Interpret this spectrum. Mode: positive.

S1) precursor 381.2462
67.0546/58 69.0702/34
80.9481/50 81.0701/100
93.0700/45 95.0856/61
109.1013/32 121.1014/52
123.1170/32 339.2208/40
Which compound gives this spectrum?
By mass alone: 123.1170 C9H15+, 121.1014 C9H13+, 109.1013 C8H13+, 95.0856 C7H11+, 93.0700 C7H9+, 81.0701 C6H9+, 69.0702 C5H9+, 67.0546 C5H7+. Candidate ion formulas, none certain: C22H37O3S+ 0.18. Retention 355 s.
